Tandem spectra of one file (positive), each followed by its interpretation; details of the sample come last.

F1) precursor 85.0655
main peaks (> 10 %): m/z 56.966, 57.034 [C3H5O+ loss of C2H4], 57.071 [C4H9+ loss of CO], 65.040, 67.055 [C5H7+ loss of H2O], 71.953, 85.065 [C5H9O+ (precursor)]
other peaks (≤ 10 %): m/z 53.003, 55.055 [C4H7+ loss of CH2O]
Annotation?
C5H9O+; most likely C5H8O as [M+H]+. No structure assigned. Elutes at 2.8 min.
Structure candidates for C5H8O [M+H]+, most likely first: Ethyl vinyl ketone, C=CC(=O)CC: 0.19; 4-pentenal, C=CCCC=O: 0.04; pent-3-en-2-one, CC=CC(C)=O: 0.04; something else: 0.73

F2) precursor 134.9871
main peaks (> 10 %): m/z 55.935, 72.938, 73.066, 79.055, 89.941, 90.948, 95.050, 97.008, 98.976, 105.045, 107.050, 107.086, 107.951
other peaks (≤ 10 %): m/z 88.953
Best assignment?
Likely inorganic or metal-containing ion. Elutes at 2.9 min.

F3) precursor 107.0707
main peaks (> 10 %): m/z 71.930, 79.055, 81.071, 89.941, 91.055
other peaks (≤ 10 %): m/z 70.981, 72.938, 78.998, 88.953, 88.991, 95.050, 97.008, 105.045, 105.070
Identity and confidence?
Tentative composition C4H11O3+. The call may need more than this one scan. Some main peaks are unassigned, so the spectrum may be mixed. Elutes at 2.9 min.

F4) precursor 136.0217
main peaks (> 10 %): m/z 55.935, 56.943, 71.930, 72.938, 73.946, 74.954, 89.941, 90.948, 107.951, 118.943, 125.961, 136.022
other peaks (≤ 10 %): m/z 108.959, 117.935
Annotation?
Likely inorganic or metal-containing ion. Elutes at 2.9 min.

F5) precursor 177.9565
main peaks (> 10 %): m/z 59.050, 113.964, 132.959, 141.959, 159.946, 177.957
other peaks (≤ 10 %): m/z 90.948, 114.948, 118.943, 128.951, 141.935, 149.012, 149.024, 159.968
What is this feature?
Likely inorganic or metal-containing ion. Elutes at 2.9 min.

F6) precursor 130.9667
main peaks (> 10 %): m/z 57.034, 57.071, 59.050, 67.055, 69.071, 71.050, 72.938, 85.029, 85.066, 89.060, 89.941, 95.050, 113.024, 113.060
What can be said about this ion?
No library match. No formula scored well. Elutes at 2.9 min.

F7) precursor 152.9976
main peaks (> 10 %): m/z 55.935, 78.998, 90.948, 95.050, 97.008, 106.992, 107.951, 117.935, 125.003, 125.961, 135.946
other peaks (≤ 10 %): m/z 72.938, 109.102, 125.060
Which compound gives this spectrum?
Likely iron adduct ion: FeC4H10ONa+. Elutes at 2.9 min.

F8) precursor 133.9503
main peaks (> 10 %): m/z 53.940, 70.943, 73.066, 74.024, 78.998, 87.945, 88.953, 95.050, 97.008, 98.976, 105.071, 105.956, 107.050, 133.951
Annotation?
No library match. No formula scored well. Losses from the precursor: CO to 105.956, CH2O2 to 87.945. Elutes at 2.9 min.

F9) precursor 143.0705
main peaks (> 10 %): m/z 54.035, 55.055 [C4H7+ loss of C3H4O3], 57.071 [C4H9+ loss of C3H2O3], 69.071 [C5H9+ loss of C2H2O3], 71.050 [C4H7O+ loss of C3H4O2], 83.050 [C5H7O+ loss of C2H4O2], 83.086, 84.960, 97.065 [C6H9O+ loss of CH2O2], 97.102, 107.086, 125.060 [C7H9O2+ loss of H2O], 125.071, 125.097
What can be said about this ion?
C7H11O3+; most likely C7H10O3 as [M+H]+. No structure assigned. Elutes at 2.9 min.

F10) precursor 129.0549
main peaks (> 10 %): m/z 55.055 [C4H7+ loss of C2H2O3], 59.050 [C3H7O+ loss of C3H2O2], 69.071, 71.050 [C4H7O+ loss of C2H2O2], 83.050 [C5H7O+ loss of CH2O2], 83.086, 111.045 [C6H7O2+ loss of H2O], 111.081
other peaks (≤ 10 %): m/z 55.019 [C3H3O+ loss of C3H6O2], 57.071 [C4H9+ loss of C2O3], 73.066 [C4H9O+ loss of C2O2], 93.071, 101.060 [C5H9O2+ loss of CO], 111.118
Best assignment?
C6H9O3+; most likely C6H8O3 as [M+H]+. No structure assigned. Elutes at 2.9 min.

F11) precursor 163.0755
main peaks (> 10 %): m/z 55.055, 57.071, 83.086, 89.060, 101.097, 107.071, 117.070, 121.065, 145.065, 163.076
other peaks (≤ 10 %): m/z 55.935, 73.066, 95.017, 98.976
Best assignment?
Composition C10H11O2+; not identified further. Elutes at 2.9 min.

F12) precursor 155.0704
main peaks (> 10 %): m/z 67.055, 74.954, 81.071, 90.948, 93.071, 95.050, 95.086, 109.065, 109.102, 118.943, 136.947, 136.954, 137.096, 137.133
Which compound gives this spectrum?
Composition C8H11O3+; not identified further. Elutes at 2.9 min.

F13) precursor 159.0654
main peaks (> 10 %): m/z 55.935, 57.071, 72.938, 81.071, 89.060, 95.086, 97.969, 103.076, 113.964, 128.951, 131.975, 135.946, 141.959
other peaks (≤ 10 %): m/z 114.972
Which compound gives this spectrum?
C7H11O4+; most likely C7H10O4 as [M+H]+. No structure assigned. Some main peaks are unassigned, so the spectrum may be mixed. Elutes at 2.9 min.

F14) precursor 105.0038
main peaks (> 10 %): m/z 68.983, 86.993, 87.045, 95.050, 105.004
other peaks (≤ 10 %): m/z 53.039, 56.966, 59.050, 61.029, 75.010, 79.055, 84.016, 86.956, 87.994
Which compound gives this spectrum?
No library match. No formula scored well. Losses from the precursor: H2O to 86.993, 2 H2O to 68.983. Elutes at 2.9 min.

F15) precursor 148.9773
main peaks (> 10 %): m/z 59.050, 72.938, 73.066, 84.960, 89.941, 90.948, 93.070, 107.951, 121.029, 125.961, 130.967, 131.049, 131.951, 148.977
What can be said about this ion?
Likely iron adduct ion: FeC2H7NO3+. Elutes at 2.9 min.

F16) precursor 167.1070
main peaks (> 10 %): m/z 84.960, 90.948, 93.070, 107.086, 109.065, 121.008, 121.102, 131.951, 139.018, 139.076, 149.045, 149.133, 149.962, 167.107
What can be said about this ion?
C10H15O2+; most likely C10H14O2 as [M+H]+. No structure assigned. Some main peaks are unassigned, so the spectrum may be mixed. Elutes at 2.9 min.

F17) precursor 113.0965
main peaks (> 10 %): m/z 57.034 [C3H5O+ loss of C4H8], 57.071 [C4H9+ loss of C3H4O], 67.055 [C5H7+ loss of C2H6O], 71.050 [C4H7O+ loss of C3H6], 85.066 [C5H9O+ loss of C2H4], 95.050, 95.086 [C7H11+ loss of H2O]
other peaks (≤ 10 %): m/z 65.039 [C5H5+ loss of C2H8O], 69.034 [C4H5O+ loss of C3H8], 69.071 [C5H9+ loss of C2H4O], 72.938, 85.029, 93.071, 113.097 [C7H13O+ (precursor)]
What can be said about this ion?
C7H13O+; most likely C7H12O as [M+H]+. No structure assigned. Elutes at 2.9 min.
Structure candidates for C7H12O [M+H]+, most likely first: 4-Heptenal, CCC=CCCC=O: 0.08; 1-Hepten-3-one, C=CC(=O)CCCC: 0.04; 3-ethylpenta-1,4-dien-3-ol, C=CC(O)(C=C)CC: 0.04; 1,6-Heptadien-4-ol, C=CCC(O)CC=C: 0.03; something else: 0.81

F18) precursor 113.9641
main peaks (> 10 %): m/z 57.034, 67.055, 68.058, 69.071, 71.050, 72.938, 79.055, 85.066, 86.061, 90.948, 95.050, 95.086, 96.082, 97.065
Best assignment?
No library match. No formula scored well. Elutes at 2.9 min.

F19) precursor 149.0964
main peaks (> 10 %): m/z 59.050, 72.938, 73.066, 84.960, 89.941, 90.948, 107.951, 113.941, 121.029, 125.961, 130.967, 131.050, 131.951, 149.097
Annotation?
Tentative composition C10H13O+. This ion alone may not settle the call. Some main peaks are unassigned, so the spectrum may be mixed. Elutes at 2.9 min.

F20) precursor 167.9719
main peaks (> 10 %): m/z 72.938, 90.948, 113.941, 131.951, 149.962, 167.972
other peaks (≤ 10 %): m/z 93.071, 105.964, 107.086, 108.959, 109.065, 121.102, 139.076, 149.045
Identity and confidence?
Likely inorganic or metal-containing ion. Elutes at 2.9 min.

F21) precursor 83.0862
main peaks (> 10 %): m/z 55.055 [C4H7+ loss of C2H4]
other peaks (≤ 10 %): m/z 53.039 [C4H5+ loss of C2H6], 55.019, 83.086 [C6H11+ (precursor)]
Identity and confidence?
Tentative composition C6H11+. May be an in-source fragment. Elutes at 2.9 min.

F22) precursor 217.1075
main peaks (> 10 %): m/z 69.071 [C5H9+], 89.060 [C4H9O2+], 101.060 [C5H9O2+], 111.045 [C6H7O2+], 111.117 [C8H15+], 129.055 [C6H9O3+ loss of C4H8O2], 155.071 [C8H11O3+ loss of C2H6O2], 173.081 [C8H13O4+ loss of C2H4O], 199.097 [C10H15O4+ loss of H2O], 217.107 [C10H17O5+ (precursor)]
other peaks (≤ 10 %): m/z 55.055 [C4H7+], 83.050 [C5H7O+], 83.086, 85.066
What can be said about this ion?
[M+H]+ of C10H16O5; best candidate, uncertain: Lactone G (AA-DEG), O=C1CCCCC(=O)OCCOCCO1. Elutes at 3.0 min.
Structure candidates for C10H16O5 [M+H]+, most likely first: Lactone G (AA-DEG), O=C1CCCCC(=O)OCCOCCO1: 0.62; something else: 0.38

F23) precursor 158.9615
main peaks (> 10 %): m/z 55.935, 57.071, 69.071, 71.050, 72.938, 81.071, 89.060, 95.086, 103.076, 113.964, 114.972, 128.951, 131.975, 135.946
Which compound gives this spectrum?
Likely inorganic or metal-containing ion. Elutes at 3.0 min.

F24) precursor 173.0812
main peaks (> 10 %): m/z 57.071 [C4H9+], 67.055 [C5H7+], 69.071 [C5H9+], 81.071 [C6H9+ loss of C2H4O4], 89.060 [C4H9O2+ loss of C4H4O2], 95.086 [C7H11+ loss of CH2O4], 109.102, 111.045 [C6H7O2+ loss of C2H6O2], 113.060 [C6H9O2+ loss of C2H4O2], 127.076 [C7H11O2+ loss of CH2O2], 149.962, 155.071 [C8H11O3+ loss of H2O], 155.107, 173.081 [C8H13O4+ (precursor)]
Annotation?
Composition C8H13O4+; not identified further. May be an in-source fragment. Elutes at 3.0 min.

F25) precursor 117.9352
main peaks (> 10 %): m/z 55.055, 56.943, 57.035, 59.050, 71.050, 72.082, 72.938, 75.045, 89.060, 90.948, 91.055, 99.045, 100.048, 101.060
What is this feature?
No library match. No formula scored well. Elutes at 3.0 min.

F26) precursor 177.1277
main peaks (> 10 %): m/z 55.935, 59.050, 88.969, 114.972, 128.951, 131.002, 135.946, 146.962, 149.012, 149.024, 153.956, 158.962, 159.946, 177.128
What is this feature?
Tentative composition C12H17O+. The call may need more than this one scan. Some main peaks are unassigned, so the spectrum may be mixed. Elutes at 3.0 min.

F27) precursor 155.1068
main peaks (> 10 %): m/z 67.055 [C5H7+ loss of C4H8O2], 74.954, 81.071 [C6H9+ loss of C3H6O2], 90.948, 93.070 [C7H9+ loss of C2H6O2], 95.050 [C6H7O+ loss of C3H8O], 95.086 [C7H11+ loss of C2H4O2], 109.065 [C7H9O+ loss of C2H6O], 109.102 [C8H13+ loss of CH2O2], 118.943, 136.947, 137.096 [C9H13O+ loss of H2O], 137.133, 155.107 [C9H15O2+ (precursor)]
Which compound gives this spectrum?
C9H15O2+; most likely C9H14O2 as [M+H]+. No structure assigned. Elutes at 3.0 min.

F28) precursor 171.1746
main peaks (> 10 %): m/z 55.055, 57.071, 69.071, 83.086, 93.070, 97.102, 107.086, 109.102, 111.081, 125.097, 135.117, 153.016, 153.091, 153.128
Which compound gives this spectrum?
C11H23O+; most likely C11H22O as [M+H]+. No structure assigned. Elutes at 3.0 min.

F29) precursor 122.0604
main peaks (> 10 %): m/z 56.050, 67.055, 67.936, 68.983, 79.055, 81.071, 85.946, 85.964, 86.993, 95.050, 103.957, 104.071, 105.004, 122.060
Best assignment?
C7H8NO+; most likely C7H7NO as [M+H]+. No structure assigned. Some main peaks are unassigned, so the spectrum may be mixed. Elutes at 3.0 min.

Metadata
Source given for the study: C57BL/6
Instrument: Q-Exactive
Study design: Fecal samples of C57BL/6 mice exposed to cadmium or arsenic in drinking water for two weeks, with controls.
This injection: method: nanoLC Q-Exactive positive DDA
Project: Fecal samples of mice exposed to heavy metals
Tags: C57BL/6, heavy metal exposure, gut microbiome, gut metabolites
